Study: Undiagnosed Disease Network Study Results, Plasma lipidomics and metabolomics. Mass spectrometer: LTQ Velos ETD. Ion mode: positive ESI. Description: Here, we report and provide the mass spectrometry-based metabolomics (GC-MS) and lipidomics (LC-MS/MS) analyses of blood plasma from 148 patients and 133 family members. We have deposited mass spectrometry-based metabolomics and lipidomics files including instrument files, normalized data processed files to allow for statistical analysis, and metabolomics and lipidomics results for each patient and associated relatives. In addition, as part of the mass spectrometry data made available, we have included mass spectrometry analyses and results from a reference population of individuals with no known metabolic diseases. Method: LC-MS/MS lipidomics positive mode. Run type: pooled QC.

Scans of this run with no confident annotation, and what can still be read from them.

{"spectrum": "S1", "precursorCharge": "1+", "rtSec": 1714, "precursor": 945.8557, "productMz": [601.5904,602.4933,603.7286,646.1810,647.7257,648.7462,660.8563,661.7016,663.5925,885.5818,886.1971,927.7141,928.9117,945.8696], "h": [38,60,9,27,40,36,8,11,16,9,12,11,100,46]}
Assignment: Tentative composition C59H113N2O6+. Another ion of the same compound would help confirm this.

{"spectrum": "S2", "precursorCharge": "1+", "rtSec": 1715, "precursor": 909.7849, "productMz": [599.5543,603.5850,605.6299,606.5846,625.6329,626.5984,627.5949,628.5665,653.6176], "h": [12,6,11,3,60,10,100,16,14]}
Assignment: Composition C57H106NaO6+; not identified further. A better scan would help confirm this.

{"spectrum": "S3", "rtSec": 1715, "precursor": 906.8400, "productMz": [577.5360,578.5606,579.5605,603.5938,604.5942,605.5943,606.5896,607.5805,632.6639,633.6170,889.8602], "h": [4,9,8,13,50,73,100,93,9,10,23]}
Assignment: Tentative composition C57H110NO6+. The selected precursor is its M+2 isotope peak.

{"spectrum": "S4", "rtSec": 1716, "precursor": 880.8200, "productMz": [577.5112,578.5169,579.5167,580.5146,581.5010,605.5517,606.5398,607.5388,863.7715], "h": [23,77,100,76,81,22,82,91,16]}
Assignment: Composition C55H108NO6+; not identified further. The selected precursor is its M+2 isotope peak.

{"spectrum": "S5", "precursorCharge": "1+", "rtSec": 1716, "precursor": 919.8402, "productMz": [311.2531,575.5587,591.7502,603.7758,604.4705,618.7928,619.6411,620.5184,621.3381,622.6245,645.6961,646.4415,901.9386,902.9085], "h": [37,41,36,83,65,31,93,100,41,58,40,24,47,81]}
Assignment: Tentative composition C57H111N2O6+. Another ion of the same compound would help confirm this.

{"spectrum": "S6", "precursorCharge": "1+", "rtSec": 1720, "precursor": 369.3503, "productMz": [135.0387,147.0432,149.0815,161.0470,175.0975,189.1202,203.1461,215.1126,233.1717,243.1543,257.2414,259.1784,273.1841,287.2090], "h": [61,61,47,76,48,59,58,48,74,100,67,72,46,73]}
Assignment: Composition C27H45+; not identified further. A better scan would help confirm this. Much of the strong signal is not assigned to this ion.

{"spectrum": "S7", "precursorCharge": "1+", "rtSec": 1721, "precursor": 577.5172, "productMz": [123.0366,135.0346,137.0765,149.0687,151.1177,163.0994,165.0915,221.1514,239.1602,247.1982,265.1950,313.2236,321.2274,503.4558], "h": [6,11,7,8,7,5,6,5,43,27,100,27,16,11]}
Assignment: Composition C37H69O4+; not identified further. A better scan would help confirm this.

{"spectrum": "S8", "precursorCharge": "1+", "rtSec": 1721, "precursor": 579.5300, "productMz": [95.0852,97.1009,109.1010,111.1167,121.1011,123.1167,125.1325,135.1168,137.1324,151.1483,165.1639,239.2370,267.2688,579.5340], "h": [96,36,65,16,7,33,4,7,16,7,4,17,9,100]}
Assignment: Tentative composition C37H71O4+.
Annotated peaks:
m/z 579.5340 precursor
m/z 267.2688 C18H35O+
m/z 239.2370 C16H31O+
m/z 165.1639 C12H21+
m/z 151.1483 C11H19+
m/z 137.1324 C10H17+
m/z 135.1168 C10H15+
m/z 125.1325 C9H17+
m/z 123.1167 C9H15+
m/z 121.1011 C9H13+
m/z 111.1167 C8H15+
m/z 109.1010 C8H13+
m/z 97.1009 C7H13+
m/z 95.0852 C7H11+

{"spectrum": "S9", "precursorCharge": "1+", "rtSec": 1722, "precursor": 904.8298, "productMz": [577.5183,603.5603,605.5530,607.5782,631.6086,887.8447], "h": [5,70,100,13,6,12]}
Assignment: Composition C57H110NO6+; not identified further.

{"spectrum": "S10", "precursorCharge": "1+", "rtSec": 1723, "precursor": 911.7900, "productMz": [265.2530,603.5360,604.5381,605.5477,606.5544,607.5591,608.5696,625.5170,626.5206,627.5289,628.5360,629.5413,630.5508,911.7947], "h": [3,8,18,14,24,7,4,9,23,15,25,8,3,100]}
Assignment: Tentative composition C57H106NaO6+. The selected precursor is its M+2 isotope peak.

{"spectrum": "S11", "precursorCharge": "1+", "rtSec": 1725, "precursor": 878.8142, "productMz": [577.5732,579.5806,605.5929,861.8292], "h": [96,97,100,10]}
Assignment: Composition C55H108NO6+; not identified further. A better scan would help confirm this.

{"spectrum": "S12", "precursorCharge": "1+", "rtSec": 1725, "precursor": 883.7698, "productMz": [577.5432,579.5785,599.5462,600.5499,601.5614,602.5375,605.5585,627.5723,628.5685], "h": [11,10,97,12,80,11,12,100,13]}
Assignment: Composition C55H104NaO6+; not identified further. A better scan would help confirm this.

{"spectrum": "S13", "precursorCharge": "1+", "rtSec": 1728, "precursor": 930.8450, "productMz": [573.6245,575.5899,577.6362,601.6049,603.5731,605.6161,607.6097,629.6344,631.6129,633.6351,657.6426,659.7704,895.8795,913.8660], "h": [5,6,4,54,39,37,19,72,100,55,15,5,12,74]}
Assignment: Tentative composition C59H112NO6+.

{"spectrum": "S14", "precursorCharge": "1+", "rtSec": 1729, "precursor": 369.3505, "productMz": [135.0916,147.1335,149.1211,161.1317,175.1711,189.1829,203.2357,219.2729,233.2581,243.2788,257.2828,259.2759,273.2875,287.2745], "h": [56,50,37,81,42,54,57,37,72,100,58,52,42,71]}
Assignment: Tentative composition C27H45+. A better scan would help confirm this. Much of the strong signal is not assigned to this ion.

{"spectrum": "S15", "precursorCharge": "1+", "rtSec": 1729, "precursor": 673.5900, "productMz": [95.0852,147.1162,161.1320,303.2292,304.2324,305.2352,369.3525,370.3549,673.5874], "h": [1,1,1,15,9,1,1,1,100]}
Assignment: Tentative composition C47H77O2+. A better scan would help confirm this.

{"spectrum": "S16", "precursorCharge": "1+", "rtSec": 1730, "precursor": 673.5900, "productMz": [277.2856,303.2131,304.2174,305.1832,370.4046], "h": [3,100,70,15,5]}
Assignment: Tentative composition C47H77O2+. A better scan would help confirm this.

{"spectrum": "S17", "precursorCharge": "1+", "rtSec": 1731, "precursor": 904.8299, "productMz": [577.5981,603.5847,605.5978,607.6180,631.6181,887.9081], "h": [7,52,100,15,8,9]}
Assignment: Composition C57H110NO6+; not identified further. A better scan would help confirm this.

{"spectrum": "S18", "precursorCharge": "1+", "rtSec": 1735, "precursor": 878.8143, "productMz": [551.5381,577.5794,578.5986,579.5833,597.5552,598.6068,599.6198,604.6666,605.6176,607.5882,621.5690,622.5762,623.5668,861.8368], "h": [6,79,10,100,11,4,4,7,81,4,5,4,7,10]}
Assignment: Tentative composition C55H108NO6+. A better scan would help confirm this.

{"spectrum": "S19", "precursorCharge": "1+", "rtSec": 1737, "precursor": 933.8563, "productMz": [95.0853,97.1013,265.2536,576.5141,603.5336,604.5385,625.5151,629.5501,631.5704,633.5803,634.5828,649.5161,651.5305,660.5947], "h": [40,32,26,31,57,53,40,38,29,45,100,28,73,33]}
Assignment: Tentative composition C58H113N2O6+. A better scan would help confirm this.
Annotated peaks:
m/z 660.5947 C42H78NO4+
m/z 651.5305 C38H71N2O6+
m/z 633.5803 C41H77O4+
m/z 625.5151 C36H69N2O6+
m/z 603.5336 C39H71O4+
m/z 97.1013 C7H13+
m/z 95.0853 C7H11+

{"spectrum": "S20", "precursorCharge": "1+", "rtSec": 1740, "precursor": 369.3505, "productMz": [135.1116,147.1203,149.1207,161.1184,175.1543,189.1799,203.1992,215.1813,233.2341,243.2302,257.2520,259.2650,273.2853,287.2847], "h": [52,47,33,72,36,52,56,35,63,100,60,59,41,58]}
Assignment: Tentative composition C27H45+. A better scan would help confirm this. Much of the strong signal is not assigned to this ion.

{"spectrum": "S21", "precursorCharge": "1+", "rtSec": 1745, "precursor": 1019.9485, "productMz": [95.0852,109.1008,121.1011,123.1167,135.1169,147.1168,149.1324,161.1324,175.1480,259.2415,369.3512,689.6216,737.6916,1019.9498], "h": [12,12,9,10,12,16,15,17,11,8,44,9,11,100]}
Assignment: Ion C72H123O2+, likely [M+H]+ of C72H122O2; structure open. A better scan would help confirm this.
Annotated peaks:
m/z 1019.9498 precursor
m/z 689.6216 C48H81O2+
m/z 369.3512 C27H45+
m/z 259.2415 C19H31+
m/z 175.1480 C13H19+
m/z 161.1324 C12H17+
m/z 149.1324 C11H17+
m/z 147.1168 C11H15+
m/z 135.1169 C10H15+
m/z 123.1167 C9H15+
m/z 121.1011 C9H13+
m/z 109.1008 C8H13+
m/z 95.0852 C7H11+
Ranked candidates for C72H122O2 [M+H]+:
CC(C)CCCC(C)C1CCC2C3CC=C4CC(CCCCCCCCC=CCCCCCCCC(=O)OC5CCC6(C)C(=CCC7C6CCC6(C)C(C(C)CCCC(C)C)CCC76)C5)CCC4(C)C3CCC12C (25%)
none of these (75%)

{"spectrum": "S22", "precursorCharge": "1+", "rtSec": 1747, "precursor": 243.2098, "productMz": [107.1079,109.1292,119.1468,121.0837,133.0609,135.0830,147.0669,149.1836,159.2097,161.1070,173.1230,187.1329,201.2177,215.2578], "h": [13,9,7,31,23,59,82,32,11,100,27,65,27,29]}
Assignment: Composition C18H27+; not identified further. A better scan would help confirm this. Much of the strong signal is not assigned to this ion.

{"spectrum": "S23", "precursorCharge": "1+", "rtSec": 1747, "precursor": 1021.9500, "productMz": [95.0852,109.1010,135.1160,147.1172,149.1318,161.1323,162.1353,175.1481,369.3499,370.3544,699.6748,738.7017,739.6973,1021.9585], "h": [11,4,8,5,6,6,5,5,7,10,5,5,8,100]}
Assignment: Small ions: 161.1323 C12H17+, 149.1318 C11H17+, 147.1172 C11H15+, 135.1160 C10H15+, 109.1010 C8H13+, 95.0852 C7H11+.

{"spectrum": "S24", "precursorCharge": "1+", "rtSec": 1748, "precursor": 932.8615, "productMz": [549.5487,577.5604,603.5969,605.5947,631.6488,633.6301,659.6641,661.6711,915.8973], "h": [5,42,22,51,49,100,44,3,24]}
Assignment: Tentative composition C59H114NO6+.

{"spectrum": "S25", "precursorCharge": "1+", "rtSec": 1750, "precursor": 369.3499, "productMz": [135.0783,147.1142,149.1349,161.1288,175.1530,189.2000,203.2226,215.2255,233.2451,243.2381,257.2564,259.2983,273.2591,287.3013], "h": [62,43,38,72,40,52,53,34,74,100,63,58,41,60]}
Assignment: Composition C27H45+; not identified further. A better scan would help confirm this. Much of the strong signal is not assigned to this ion.

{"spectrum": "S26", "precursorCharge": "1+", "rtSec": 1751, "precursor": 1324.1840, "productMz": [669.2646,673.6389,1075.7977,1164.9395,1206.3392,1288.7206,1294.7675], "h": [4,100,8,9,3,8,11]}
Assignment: Composition C90H156NaO4+; not identified further. Another ion of the same compound would help confirm this. Much of the strong signal is not assigned to this ion.

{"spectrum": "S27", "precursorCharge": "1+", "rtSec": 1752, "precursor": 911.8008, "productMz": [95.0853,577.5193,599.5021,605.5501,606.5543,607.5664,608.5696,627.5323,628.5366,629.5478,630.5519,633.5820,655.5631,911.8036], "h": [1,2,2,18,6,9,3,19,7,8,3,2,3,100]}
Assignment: Ion C57H108NaO6+, likely [M+Na]+ of C57H108O6; structure open. Likely class: Glycerolipids.
Annotated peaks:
m/z 911.8036 precursor
m/z 655.5631 C41H76NaO4+
m/z 633.5820 C41H77O4+
m/z 627.5323 C39H72NaO4+
m/z 607.5664 C39H75O4+
m/z 599.5021 C37H68NaO4+
m/z 577.5193 C37H69O4+
m/z 95.0853 C7H11+

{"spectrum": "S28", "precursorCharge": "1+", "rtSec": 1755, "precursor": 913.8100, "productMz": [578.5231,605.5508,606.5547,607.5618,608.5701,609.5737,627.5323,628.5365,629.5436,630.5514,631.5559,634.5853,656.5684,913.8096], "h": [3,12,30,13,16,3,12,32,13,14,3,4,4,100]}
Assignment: Unassigned.

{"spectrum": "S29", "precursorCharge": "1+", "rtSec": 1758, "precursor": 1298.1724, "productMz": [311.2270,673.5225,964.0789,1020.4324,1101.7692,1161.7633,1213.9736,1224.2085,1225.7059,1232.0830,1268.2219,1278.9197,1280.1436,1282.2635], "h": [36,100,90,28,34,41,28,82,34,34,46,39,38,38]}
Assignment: Tentative composition C90H153O4+. Another ion of the same compound would help confirm this.
